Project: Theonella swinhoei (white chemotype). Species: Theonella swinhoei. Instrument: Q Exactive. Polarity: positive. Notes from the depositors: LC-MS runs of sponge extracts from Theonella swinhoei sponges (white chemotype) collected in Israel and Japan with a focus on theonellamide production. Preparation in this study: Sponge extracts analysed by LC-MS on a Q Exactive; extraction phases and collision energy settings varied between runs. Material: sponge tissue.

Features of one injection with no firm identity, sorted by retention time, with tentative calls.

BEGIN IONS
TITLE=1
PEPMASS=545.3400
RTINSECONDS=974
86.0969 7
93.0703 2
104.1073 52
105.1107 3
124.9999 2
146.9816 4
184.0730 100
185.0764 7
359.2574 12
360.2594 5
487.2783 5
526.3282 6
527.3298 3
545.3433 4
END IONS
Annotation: Tentative composition C26H52NNaO7P+. What was isolated is the M+1 isotope of that ion. (p = 0.74)

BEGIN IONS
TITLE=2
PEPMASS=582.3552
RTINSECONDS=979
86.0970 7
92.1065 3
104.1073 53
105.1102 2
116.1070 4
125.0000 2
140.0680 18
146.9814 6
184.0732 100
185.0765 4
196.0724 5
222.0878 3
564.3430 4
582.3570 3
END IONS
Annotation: Fragments with one fitting formula: 104.1073 C5H14NO+, 86.0970 C5H12N+. Commonly read as 104.1073 (choline), though other structures fit.

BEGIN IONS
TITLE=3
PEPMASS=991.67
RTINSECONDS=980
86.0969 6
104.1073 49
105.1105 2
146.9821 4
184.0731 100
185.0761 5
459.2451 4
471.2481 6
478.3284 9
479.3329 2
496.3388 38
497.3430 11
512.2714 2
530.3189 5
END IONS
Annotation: Fragments with one fitting formula: 104.1073 C5H14NO+, 86.0969 C5H12N+. Commonly read as 104.1073 (choline), though other structures fit.

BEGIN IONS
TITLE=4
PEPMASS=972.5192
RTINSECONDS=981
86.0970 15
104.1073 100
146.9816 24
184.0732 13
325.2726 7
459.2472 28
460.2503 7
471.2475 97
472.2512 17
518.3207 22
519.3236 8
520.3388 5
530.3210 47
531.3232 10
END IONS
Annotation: Fragments with one fitting formula: 104.1073 C5H14NO+, 86.0970 C5H12N+. Commonly read as 104.1073 (choline), though other structures fit.

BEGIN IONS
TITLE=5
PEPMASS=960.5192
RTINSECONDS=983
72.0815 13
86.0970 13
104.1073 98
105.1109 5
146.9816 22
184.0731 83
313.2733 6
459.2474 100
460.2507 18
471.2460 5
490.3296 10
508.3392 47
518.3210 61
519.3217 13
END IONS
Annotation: Fragments with one fitting formula: 104.1073 C5H14NO+, 86.0970 C5H12N+, 72.0815 C4H10N+. Commonly read as 104.1073 (choline), though other structures fit.

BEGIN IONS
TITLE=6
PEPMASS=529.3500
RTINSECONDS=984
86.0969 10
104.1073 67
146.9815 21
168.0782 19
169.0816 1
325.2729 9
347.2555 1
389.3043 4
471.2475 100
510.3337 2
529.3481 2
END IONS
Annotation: Fragments with one fitting formula: 104.1073 C5H14NO+, 86.0969 C5H12N+. Commonly read as 104.1073 (choline), though other structures fit.

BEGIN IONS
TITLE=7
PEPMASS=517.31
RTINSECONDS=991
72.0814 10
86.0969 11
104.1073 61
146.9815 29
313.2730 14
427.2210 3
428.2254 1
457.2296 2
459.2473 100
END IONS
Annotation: Fragments with one fitting formula: 104.1073 C5H14NO+, 86.0969 C5H12N+, 72.0814 C4H10N+. Commonly read as 104.1073 (choline), though other structures fit.

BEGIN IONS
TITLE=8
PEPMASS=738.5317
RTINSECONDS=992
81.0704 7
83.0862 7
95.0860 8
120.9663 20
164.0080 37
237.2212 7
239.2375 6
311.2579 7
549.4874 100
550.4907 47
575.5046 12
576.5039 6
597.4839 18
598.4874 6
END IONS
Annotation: Fragments with one fitting formula: 95.0860 C7H11+, 83.0862 C6H11+, 81.0704 C6H9+.

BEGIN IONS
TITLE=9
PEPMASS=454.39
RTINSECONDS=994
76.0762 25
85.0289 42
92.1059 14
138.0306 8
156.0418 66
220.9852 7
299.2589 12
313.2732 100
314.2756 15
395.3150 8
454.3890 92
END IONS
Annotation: Fragments with one fitting formula: 85.0289 C4H5O2+, 76.0762 C3H10NO+.

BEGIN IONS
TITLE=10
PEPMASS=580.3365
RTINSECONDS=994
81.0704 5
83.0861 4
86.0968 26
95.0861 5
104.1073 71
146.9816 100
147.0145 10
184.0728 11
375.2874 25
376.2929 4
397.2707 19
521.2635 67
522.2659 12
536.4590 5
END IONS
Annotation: Fragments with one fitting formula: 104.1073 C5H14NO+, 86.0968 C5H12N+. Commonly read as 104.1073 (choline), though other structures fit.

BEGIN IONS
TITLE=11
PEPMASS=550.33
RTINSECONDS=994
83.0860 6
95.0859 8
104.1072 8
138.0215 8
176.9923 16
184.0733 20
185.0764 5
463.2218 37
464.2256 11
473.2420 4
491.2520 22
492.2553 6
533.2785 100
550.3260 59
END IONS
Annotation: Fragments with one fitting formula: 104.1072 C5H14NO+, 95.0859 C7H11+, 83.0860 C6H11+.

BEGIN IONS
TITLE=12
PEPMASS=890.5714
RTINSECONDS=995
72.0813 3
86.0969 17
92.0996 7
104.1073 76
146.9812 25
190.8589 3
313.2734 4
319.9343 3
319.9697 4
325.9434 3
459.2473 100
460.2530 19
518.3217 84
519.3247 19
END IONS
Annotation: Fragments with one fitting formula: 104.1073 C5H14NO+, 86.0969 C5H12N+. Commonly read as 104.1073 (choline), 86.0969 (leucine or isoleucine immonium), though other structures fit.

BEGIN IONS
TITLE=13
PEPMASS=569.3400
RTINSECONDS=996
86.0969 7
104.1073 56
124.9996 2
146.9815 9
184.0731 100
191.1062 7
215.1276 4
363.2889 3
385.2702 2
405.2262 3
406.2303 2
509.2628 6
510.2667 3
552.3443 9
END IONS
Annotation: Tentative composition C28H52NNaO7P+. What was isolated is the M+1 isotope of that ion. (p = 0.55)

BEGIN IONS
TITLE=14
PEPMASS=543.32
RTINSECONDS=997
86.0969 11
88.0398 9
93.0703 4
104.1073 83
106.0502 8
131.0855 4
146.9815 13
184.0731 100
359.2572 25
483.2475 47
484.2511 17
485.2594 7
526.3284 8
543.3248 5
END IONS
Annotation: Fragments with one fitting formula: 106.0502 C3H8NO3+, 104.1073 C5H14NO+, 88.0398 C3H6NO2+, 86.0969 C5H12N+. Commonly read as 104.1073 (choline), though other structures fit.

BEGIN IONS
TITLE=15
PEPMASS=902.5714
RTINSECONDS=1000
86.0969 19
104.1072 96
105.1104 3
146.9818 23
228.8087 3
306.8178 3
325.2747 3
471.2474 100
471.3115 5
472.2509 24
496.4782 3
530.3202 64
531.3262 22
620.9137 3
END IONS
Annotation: Fragments with one fitting formula: 104.1072 C5H14NO+, 86.0969 C5H12N+. Commonly read as 104.1072 (choline), 86.0969 (leucine or isoleucine immonium), though other structures fit.
